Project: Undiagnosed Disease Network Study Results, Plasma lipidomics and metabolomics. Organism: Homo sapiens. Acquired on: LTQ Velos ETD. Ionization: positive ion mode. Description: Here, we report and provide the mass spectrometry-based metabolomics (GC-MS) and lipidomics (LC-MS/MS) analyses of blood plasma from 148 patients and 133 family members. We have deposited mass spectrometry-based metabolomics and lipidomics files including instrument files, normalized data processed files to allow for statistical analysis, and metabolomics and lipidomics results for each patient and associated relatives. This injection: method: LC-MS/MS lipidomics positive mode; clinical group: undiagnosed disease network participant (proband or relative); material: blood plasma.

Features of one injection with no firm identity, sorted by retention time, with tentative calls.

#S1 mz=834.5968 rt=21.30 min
[651.5327, 999], [775.5258, 506] = C43H77NaO8P+ loss of C3H9N, [146.9819, 458] = C2H5NaO4P+,
[834.5995, 265] = C46H86NNaO8P+ (precursor), [629.5514, 262] = C41H73O4+
Ion formula probably C46H86NNaO8P+. Class: Glycerophospholipids.

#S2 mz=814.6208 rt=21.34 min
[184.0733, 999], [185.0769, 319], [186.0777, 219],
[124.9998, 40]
A weak lead: PC 38:3, C46H86NO8P, [M+H]+. The selected precursor is its M+2 isotope peak.

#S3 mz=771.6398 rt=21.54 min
[184.0148, 999] = C7H7NO3P+, [711.4790, 202], [753.5525, 140],
[712.4756, 81]
A weak lead: SM 39:2;O2, C44H87N2O6P, [M+H]+. This scan alone may not settle the call.

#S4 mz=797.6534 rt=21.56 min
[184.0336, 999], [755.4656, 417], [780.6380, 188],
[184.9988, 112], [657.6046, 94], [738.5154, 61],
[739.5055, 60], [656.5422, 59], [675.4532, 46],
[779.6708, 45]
Ion formula probably C46H90N2O6P+. This scan alone may not settle the call. Much of the strong signal is not assigned to this ion.

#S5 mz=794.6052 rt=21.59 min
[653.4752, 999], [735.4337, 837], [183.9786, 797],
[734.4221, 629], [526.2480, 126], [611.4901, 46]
Ion formula probably C46H85NO7P+. This scan alone may not settle the call.

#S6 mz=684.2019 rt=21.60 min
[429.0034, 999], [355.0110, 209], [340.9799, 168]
Reads as siloxane background ion. This scan alone may not settle the call.

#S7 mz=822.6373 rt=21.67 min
[184.0014, 999] = C3H7NO6P+, [763.4664, 571], [639.4849, 115],
[762.6802, 61]
A weak lead: PC O-40:5, C48H88NO7P, [M+H]+. This scan alone may not settle the call.

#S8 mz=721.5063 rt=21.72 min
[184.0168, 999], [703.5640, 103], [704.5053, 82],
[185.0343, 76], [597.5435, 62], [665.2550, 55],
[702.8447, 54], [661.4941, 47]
Ion formula probably C38H73O12+. This scan alone may not settle the call.

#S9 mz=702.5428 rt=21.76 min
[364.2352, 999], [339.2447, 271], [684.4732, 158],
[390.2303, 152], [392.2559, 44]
Ion formula probably C39H77NO7P+. This scan alone may not settle the call.

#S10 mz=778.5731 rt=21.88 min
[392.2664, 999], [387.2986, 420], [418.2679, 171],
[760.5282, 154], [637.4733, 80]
The ion is C45H81NO7P+. This scan alone may not settle the call.

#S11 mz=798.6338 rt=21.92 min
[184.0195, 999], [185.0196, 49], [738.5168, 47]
Ion formula probably C46H89NO7P+. This scan alone may not settle the call. Much of the strong signal is not assigned to this ion.

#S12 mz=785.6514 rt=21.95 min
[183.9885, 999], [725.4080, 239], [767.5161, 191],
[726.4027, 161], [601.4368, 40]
Ion formula probably C45H90N2O6P+.

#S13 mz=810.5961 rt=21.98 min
[146.9819, 999] = C2H5NaO4P+, [627.5319, 708] = C39H72NaO4+, [605.5512, 529] = C39H73O4+,
[184.0734, 380], [751.5239, 221] = C41H77NaO8P+ loss of C3H9N, [810.5985, 82] = C44H86NNaO8P+ (precursor),
[626.5757, 72], [467.2540, 62] = C23H41NaO6P+
The ion is C44H86NNaO8P+. This scan alone may not settle the call.

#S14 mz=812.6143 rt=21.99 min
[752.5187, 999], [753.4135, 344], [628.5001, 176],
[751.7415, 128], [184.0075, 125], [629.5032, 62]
Ion formula probably C46H87NO8P+. Much of the strong signal is not assigned to this ion.

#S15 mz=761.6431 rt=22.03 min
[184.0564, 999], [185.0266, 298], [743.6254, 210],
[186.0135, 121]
Ion formula probably C43H88N2O6P+. The selected precursor is its M+2 isotope peak.
